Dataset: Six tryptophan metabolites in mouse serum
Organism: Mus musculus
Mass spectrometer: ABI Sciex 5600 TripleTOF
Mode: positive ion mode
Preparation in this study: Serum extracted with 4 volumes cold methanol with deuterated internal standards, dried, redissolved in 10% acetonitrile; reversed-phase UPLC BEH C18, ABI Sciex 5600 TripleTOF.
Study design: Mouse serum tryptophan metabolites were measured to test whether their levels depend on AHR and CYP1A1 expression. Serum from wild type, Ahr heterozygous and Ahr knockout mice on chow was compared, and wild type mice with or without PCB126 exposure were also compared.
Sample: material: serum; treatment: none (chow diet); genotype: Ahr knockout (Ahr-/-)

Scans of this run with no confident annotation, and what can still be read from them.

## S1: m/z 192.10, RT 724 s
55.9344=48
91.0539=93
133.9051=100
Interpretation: Reads as inorganic or metal-containing ion. This scan alone may not settle the call.

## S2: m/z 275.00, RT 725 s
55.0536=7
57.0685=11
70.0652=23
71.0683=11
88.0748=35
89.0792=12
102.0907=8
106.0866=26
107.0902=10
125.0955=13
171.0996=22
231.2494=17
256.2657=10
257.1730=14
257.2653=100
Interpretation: Small ions: 70.0652 C4H8N+. Commonly read as 70.0652 (proline immonium), though other structures fit.

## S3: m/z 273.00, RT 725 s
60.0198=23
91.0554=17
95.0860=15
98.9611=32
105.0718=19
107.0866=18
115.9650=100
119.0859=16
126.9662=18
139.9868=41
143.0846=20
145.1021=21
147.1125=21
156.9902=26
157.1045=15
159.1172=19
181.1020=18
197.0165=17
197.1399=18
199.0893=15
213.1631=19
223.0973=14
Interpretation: Reads as inorganic or metal-containing ion. This scan alone may not settle the call.

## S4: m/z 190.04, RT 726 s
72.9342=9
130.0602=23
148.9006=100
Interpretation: Reads as inorganic or metal-containing ion. This scan alone may not settle the call.

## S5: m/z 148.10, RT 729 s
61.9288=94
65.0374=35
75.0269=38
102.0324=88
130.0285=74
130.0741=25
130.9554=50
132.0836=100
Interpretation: Reads as inorganic or metal-containing ion. This scan alone may not settle the call.

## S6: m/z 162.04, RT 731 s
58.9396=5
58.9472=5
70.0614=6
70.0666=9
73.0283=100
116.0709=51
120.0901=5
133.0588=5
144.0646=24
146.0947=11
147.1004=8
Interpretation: Small ions: 73.0283 C3H5O2+.

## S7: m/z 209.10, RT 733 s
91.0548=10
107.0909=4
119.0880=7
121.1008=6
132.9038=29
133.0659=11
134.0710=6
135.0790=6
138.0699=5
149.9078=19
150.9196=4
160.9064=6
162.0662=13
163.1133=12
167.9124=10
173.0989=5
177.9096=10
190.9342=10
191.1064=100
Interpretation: Reads as inorganic or metal-containing ion. This scan alone may not settle the call.

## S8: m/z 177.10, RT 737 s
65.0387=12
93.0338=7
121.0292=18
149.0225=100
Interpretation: Reads as inorganic or metal-containing ion. This scan alone may not settle the call.

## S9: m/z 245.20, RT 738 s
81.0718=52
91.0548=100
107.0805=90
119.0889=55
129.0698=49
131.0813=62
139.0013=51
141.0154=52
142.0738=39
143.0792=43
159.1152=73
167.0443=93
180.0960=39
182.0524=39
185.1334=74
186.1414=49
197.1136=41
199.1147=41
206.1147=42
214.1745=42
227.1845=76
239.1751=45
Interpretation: Small ions: 129.0698 C10H9+.

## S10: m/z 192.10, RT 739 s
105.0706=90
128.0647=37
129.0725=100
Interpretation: Reads as inorganic or metal-containing ion. This scan alone may not settle the call.

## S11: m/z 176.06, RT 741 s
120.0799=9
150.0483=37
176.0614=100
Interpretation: Reads as inorganic or metal-containing ion. This scan alone may not settle the call.

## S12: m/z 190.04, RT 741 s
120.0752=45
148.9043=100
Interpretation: Reads as inorganic or metal-containing ion. This scan alone may not settle the call.

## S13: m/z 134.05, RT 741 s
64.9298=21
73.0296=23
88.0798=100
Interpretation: Reads as inorganic or metal-containing ion. This scan alone may not settle the call.

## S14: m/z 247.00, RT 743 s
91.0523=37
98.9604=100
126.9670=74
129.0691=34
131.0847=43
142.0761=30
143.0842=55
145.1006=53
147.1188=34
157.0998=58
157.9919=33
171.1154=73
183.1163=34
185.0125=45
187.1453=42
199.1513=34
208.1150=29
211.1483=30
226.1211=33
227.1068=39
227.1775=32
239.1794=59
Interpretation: No confident match or formula.

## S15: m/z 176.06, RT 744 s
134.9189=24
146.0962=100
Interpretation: Reads as inorganic or metal-containing ion. This scan alone may not settle the call.

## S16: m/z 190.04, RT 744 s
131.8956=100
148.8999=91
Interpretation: Reads as inorganic or metal-containing ion. This scan alone may not settle the call.

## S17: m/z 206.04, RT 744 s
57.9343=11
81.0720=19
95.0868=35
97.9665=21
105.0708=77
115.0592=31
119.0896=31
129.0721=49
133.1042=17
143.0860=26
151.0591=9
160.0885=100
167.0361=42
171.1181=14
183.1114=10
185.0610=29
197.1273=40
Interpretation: Reads as inorganic or metal-containing ion. This scan alone may not settle the call.

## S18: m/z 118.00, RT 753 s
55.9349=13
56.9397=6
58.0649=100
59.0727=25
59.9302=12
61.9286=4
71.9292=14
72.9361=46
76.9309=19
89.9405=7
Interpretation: Reads as inorganic or metal-containing ion.

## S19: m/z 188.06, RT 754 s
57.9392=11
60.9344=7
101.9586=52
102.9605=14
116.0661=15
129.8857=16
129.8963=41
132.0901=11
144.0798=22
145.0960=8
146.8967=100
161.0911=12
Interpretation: Reads as inorganic or metal-containing ion.

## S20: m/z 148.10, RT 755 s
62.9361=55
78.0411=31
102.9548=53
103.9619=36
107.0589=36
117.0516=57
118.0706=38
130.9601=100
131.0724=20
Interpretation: Reads as inorganic or metal-containing ion. This scan alone may not settle the call.

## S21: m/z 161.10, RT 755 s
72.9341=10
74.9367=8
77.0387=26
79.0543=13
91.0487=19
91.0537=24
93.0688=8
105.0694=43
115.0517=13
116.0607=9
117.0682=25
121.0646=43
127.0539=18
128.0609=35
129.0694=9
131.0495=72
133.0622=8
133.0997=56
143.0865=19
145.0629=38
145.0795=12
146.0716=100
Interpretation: Reads as inorganic or metal-containing ion. This scan alone may not settle the call.

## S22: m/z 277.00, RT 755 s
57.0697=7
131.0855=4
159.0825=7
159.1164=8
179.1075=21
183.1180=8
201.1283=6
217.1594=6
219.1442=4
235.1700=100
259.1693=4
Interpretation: Small ions: 57.0697 C4H9+.
